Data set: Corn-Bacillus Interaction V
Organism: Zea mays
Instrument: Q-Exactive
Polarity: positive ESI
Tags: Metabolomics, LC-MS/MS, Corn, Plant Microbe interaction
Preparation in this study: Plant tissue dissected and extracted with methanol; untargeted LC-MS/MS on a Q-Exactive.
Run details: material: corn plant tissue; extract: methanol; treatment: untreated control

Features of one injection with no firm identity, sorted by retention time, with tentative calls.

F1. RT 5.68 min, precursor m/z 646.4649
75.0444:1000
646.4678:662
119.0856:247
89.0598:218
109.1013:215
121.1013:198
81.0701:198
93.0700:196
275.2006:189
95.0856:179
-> Best ion formula, uncertain: C36H65NNaO7+. Another ion of the same compound would help confirm this. Confidence 0.76.
Peak assignments: m/z 75.0444 C3H7O2+; m/z 81.0701 C6H9+; m/z 93.0700 C7H9+; m/z 95.0856 C7H11+; m/z 109.1013 C8H13+; m/z 119.0856 C9H11+; m/z 121.1013 C9H13+; m/z 275.2006 C18H27O2+; m/z 646.4678 C36H65NNaO7+ (precursor)

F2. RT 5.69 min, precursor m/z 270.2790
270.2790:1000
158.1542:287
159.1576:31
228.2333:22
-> Likely formula C17H35NO ([M+H]+, ion C17H36NO+). Class: Fatty Acyls. Confidence 0.84.
Peak assignments: m/z 158.1542 C9H20NO+ loss of C8H16; m/z 228.2333 C14H30NO+ loss of C3H6; m/z 270.2790 C17H36NO+ (precursor)
Chance of each structure for C17H35NO [M+H]+: N-octylnonanamide, CCCCCCCCNC(=O)CCCCCCCC: 14%; N-nonyloctanamide, CCCCCCCCCNC(=O)CCCCCCC: 3%; other: 83%

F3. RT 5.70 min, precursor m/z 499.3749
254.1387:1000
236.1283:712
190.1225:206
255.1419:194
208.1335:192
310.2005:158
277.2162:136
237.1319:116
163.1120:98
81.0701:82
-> Best ion formula, uncertain: C27H51N2O6+. Confidence 0.61.
Peak assignments: m/z 81.0701 C6H9+; m/z 163.1120 C11H15O+; m/z 190.1225 C12H16NO+; m/z 208.1335 C12H18NO2+; m/z 236.1283 C13H18NO3+; m/z 254.1387 C13H20NO4+; m/z 277.2162 C18H29O2+; m/z 310.2005 C17H28NO4+ loss of C10H23NO2

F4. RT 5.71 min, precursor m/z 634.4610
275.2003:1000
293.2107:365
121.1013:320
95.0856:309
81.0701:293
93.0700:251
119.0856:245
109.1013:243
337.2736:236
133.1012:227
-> Fragments with one fitting formula: 133.1012 C10H13+, 121.1013 C9H13+, 119.0856 C9H11+, 109.1013 C8H13+, 95.0856 C7H11+, 93.0700 C7H9+, 81.0701 C6H9+. Formula: undetermined. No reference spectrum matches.

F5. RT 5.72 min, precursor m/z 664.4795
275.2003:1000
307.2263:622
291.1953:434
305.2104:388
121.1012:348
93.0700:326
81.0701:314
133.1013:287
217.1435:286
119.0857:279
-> Candidate ion formulas, none certain: C38H66NO8+, score 0.58. The first would be C38H65NO8 as [M+H]+. Under C38H66NO8+: peaks explained: 307.2263 C19H31O3+, 305.2104 C19H29O3+, 291.1953 C18H27O3+, 275.2003 C18H27O2+, 217.1435 C11H21O4+, 133.1013 C10H13+, 121.1012 C9H13+, 119.0857 C9H11+, 93.0700 C7H9+, 81.0701 C6H9+. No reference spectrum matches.

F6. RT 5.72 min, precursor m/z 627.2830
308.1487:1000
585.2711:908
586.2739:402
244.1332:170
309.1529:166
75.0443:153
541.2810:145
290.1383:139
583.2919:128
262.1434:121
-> Mass differences fit C2H2O to 585.2711, CO2 to 583.2919, C3H2O3 to 541.2810. Fragments with one fitting formula: 75.0443 C3H7O2+. Formula: undetermined. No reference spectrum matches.

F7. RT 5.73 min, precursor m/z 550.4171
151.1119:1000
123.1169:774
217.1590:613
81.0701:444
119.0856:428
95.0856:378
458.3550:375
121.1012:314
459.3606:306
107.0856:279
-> Fragments with one fitting formula: 123.1169 C9H15+, 121.1012 C9H13+, 119.0856 C9H11+, 107.0856 C8H11+, 95.0856 C7H11+, 81.0701 C6H9+. Formula: undetermined. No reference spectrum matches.

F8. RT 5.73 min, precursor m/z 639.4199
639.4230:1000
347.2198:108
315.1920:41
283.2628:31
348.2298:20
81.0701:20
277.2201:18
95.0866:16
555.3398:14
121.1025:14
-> Fragments with one fitting formula: 95.0866 C7H11+, 81.0701 C6H9+. Formula: undetermined. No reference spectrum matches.

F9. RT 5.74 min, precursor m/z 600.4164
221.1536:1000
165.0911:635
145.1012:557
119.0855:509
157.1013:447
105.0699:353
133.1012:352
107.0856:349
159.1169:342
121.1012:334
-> Best ion formula, uncertain: C40H55O4+. What was isolated is the M+1 isotope of that ion. Confidence 0.63.

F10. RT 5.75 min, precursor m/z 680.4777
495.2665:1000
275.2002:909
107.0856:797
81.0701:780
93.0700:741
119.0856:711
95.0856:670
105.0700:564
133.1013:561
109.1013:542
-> Best ion formula, uncertain: C42H67NO4P+. Class: Organic phosphoric acids and derivatives. This scan alone may not settle the call. Confidence 0.85.
Peak assignments: m/z 81.0701 C6H9+; m/z 93.0700 C7H9+; m/z 95.0856 C7H11+; m/z 105.0700 C8H9+; m/z 107.0856 C8H11+; m/z 109.1013 C8H13+; m/z 119.0856 C9H11+; m/z 133.1013 C10H13+; m/z 495.2665 C30H40O4P+ loss of C12H27N

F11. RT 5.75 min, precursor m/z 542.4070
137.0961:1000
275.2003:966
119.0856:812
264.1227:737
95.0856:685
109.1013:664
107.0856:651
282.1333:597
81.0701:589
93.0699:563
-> Fragments with one fitting formula: 119.0856 C9H11+, 109.1013 C8H13+, 107.0856 C8H11+, 95.0856 C7H11+, 93.0699 C7H9+, 81.0701 C6H9+. Candidate ion formulas, none certain: C30H56NO7+, score 0.48. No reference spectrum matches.

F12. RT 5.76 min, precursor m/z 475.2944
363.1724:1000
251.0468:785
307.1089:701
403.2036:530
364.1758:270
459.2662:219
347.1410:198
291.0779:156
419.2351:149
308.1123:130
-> Tentatively bis(2,4-ditert-butylphenyl) hydrogen phosphate, CC(C)(C)c1ccc(OP(=O)(O)Oc2ccc(C(C)(C)C)cc2C(C)(C)C)c(C(C)(C)C)c1 (C28H43O4P, [M+H]+). Class: Organic phosphoric acids and derivatives. Confidence 0.52.
Peak assignments: m/z 251.0468 C12H12O4P+; m/z 291.0779 C15H16O4P+ loss of C13H28; m/z 307.1089 C16H20O4P+ loss of C12H24; m/z 347.1410 C19H24O4P+ loss of C9H20; m/z 363.1724 C20H28O4P+ loss of C8H16; m/z 403.2036 C23H32O4P+ loss of C5H12; m/z 419.2351 C24H36O4P+ loss of C4H8; m/z 459.2662 C27H40O4P+ loss of CH4
Chance of each structure for C28H43O4P [M+H]+: bis(2,4-ditert-butylphenyl) hydrogen phosphate, CC(C)(C)c1ccc(OP(=O)(O)Oc2ccc(C(C)(C)C)cc2C(C)(C)C)c(C(C)(C)C)c1: 52%; other: 48%

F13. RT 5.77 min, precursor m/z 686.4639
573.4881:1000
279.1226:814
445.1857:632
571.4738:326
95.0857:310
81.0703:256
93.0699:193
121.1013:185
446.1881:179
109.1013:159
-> Likely formula C40H60O8 ([M+NH4]+, ion C40H64NO8+). This scan alone may not settle the call. Confidence 0.88.
Peak assignments: m/z 81.0703 C6H9+; m/z 93.0699 C7H9+; m/z 95.0857 C7H11+; m/z 109.1013 C8H13+; m/z 121.1013 C9H13+; m/z 279.1226 C15H19O5+; m/z 445.1857 C24H29O8+; m/z 571.4738 C37H63O4+ loss of C3HNO4
Chance of each structure for C40H60O8 [M+NH4]+: CC(C)(C)c1cc(CCC(=O)OCC2(COC(=O)CCc3cc(C(C)(C)C)c(O)c(C(C)(C)C)c3)COCOC2)cc(C(C)(C)C)c1O (in silico): 15%; CC(COC=O)(COC(=O)CCc1cc(C(C)(C)C)c(O)c(C(C)(C)C)c1)COC(=O)CCc1cc(C(C)(C)C)c(O)c(C(C)(C)C)c1: 4%; other: 81%

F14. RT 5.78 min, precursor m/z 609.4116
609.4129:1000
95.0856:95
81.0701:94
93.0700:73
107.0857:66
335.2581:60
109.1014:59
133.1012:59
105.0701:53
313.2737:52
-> Best ion formula, uncertain: C36H58NaO6+. Confidence 0.58.
Peak assignments: m/z 81.0701 C6H9+; m/z 93.0700 C7H9+; m/z 95.0856 C7H11+; m/z 105.0701 C8H9+; m/z 107.0857 C8H11+; m/z 109.1014 C8H13+; m/z 133.1012 C10H13+; m/z 313.2737 C19H37O3+; m/z 609.4129 C36H58NaO6+ (precursor)

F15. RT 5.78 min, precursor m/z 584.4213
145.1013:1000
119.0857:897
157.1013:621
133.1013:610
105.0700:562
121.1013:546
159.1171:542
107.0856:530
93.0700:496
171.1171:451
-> Fragments with one fitting formula: 171.1171 C13H15+, 159.1171 C12H15+, 157.1013 C12H13+, 145.1013 C11H13+, 133.1013 C10H13+, 121.1013 C9H13+, 119.0857 C9H11+, 107.0856 C8H11+, 105.0700 C8H9+, 93.0700 C7H9+. Candidate ion formulas, none certain: C29H64NO6P2+, score 0.10. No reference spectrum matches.
